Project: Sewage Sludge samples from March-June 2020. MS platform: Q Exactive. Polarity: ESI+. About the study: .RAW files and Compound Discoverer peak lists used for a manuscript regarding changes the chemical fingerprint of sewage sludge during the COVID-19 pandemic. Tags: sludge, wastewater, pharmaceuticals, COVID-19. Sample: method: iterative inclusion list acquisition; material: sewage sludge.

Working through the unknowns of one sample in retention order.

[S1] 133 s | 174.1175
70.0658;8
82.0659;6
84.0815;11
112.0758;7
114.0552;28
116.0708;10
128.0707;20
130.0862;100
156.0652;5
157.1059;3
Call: Unknown.

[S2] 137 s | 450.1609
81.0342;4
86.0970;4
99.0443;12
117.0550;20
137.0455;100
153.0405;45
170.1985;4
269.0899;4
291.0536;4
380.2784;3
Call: Low-mass fragments fit 137.0455 C5H5N4O+, 117.0550 C5H9O3+, 99.0443 C5H7O2+.

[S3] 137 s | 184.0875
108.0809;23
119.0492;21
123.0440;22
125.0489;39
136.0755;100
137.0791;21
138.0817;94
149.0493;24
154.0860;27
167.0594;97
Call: Ion formula C9H12NO3+; adduct and structure open. What was isolated is the M+2 isotope of that ion.

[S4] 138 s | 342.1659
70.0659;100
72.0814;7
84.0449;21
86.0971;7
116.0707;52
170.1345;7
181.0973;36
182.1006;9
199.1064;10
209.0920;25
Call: Low-mass fragments fit 116.0707 C5H10NO2+, 84.0449 C4H6NO+, 72.0814 C4H10N+.

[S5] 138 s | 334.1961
72.0815;100 = C4H10N+
74.0606;26 = C3H8NO+
86.0969;94 = C5H12N+
120.0655;22 = C4H10NO3+
159.1124;53 = C7H15N2O2+
173.1278;59
187.1074;99 = C8H15N2O3+
187.1435;22 = C9H19N2O2+
201.1236;46 = C9H17N2O3+
215.1026;23 = C9H15N2O4+
Call: Tentative composition C14H28N3O6+. (p = 0.54).
Ranked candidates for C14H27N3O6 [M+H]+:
- Thr-Ile-Thr, CCC(C)C(NC(=O)C(N)C(C)O)C(=O)NC(C(=O)O)C(C)O (16%)
- none of these (84%)

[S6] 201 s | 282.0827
54.0286;5
63.9575;5
113.0234;10 = C5H5O3+
152.0563;100
161.8545;5
170.1372;6
170.1981;8
194.1915;6
Call: Tentative composition C10H12N5O5+. (p = 0.50).
Ranked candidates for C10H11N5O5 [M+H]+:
- Nc1nc2c(ncn2C(C=O)OC(C=O)CO)c(=O)[nH]1 (12%)
- none of these (88%)

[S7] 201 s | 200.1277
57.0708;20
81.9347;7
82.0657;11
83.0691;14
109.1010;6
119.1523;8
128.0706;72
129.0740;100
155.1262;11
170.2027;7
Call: Tentative composition C10H18NO3+.

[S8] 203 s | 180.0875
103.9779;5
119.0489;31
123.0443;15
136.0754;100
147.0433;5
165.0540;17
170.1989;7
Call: Low-mass fragments fit 136.0754 C8H10NO+, 119.0489 C8H7O+.

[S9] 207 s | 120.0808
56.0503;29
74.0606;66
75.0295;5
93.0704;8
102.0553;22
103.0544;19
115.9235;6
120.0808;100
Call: Tentative composition C8H10N+. Possibly formed in the source.

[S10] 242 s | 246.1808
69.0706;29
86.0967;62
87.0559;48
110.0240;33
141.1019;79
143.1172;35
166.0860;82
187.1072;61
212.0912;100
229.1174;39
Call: Losses from the precursor: C3H9N to 187.1072. Low-mass fragments fit 87.0559 C3H7N2O+, 86.0967 C5H12N+.

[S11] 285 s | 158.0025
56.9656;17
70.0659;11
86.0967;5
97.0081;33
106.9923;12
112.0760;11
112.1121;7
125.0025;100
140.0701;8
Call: No annotation.

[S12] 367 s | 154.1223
68.9435;10
70.8866;6
101.0880;7
109.9584;8
118.9433;9
126.0912;100 = C7H12NO+ (C2H4 lost)
130.9818;19
137.0960;28 = C9H13O+ (NH3 lost)
154.1223;67 = C9H16NO+ precursor
Call: C9H16NO+; most likely C9H15NO as [M+H]+. No structure assigned. (p = 0.82)

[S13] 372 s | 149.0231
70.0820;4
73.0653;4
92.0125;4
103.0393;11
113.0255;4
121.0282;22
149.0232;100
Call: Tentative composition C8H5O3+.

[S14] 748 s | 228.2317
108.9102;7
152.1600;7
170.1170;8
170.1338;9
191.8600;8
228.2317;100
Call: Tentative composition C14H30NO+.

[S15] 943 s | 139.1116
55.0551;22 = C4H7+ (C5H8O lost)
69.0454;37
69.0706;56 = C5H9+ (C4H6O lost)
81.0706;38 = C6H9+ (C3H6O lost)
93.0702;40 = C7H9+ (C2H6O lost)
95.0859;49 = C7H11+ (C2H4O lost)
97.0651;19 = C6H9O+ (C3H6 lost)
116.9718;68
121.1014;43 = C9H13+ (H2O lost)
139.1114;100 = C9H15O+ precursor
Call: Ion formula C9H15O+; adduct and structure open. (p = 1.00)
